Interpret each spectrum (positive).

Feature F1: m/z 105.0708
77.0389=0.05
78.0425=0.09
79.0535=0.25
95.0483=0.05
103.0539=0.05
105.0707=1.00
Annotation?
Neutral losses: C2H4 to 77.0389. By mass alone: 103.0539 C8H7+, 77.0389 C6H5+. Retention 88 s.

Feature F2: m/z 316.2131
83.9761=0.06
105.0709=0.10 [C8H9+]
122.0974=1.00 [C8H12N+]
123.0992=0.12
195.1466=0.11
211.1040=0.07
228.9309=0.05
241.9973=0.08
243.0139=0.06
247.0107=0.06
255.1700=0.06
260.0722=0.06
266.8898=0.07
269.0222=0.09
283.9280=0.08
287.0353=0.11
312.8560=0.07
316.2151=0.07 [precursor]
Annotation?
Ion formula probably C16H30NO5+. A better scan would help confirm this. Retention 89 s.

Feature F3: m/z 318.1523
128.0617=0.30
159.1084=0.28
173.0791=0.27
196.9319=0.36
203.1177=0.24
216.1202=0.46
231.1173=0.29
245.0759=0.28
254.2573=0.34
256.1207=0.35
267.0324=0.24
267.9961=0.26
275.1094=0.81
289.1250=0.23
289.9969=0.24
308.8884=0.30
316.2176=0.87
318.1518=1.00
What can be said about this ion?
Ion formula probably C12H25NNaO7+. Another ion of the same compound would help confirm this. Much of the strong signal is not assigned to this ion. Retention 137 s.

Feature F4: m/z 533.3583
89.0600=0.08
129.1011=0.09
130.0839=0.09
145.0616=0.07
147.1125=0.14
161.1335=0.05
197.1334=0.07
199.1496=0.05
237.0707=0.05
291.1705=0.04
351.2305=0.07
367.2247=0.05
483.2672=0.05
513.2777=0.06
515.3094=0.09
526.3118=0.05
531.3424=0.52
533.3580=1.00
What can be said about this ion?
Ion formula probably C30H49N2O6+. Retention 209 s.

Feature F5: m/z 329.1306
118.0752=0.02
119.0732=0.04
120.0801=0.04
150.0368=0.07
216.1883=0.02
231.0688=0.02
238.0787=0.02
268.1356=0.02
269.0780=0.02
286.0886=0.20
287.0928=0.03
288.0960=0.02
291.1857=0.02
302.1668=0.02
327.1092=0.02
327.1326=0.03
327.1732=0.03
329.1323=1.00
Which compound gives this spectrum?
Ion formula probably C18H21N2O2S+. Retention 229 s.

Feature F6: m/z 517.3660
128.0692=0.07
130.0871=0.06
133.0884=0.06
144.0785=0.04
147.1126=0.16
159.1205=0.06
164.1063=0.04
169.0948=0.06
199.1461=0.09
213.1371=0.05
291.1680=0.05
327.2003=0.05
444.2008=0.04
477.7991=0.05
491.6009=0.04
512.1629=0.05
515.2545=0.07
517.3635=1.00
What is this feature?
By mass alone: 147.1126 C6H15N2O2+, 130.0871 C6H12NO2+. Retention 252 s.

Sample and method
Source: Homo sapiens
Instrument: maXis
Study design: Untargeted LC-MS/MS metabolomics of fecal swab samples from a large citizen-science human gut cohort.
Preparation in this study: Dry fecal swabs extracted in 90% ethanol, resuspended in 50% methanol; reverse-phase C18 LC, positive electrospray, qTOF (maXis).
Material: feces
Extract: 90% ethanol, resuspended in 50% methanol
Clinical group: healthy
Project: AmericanGut3K dataset
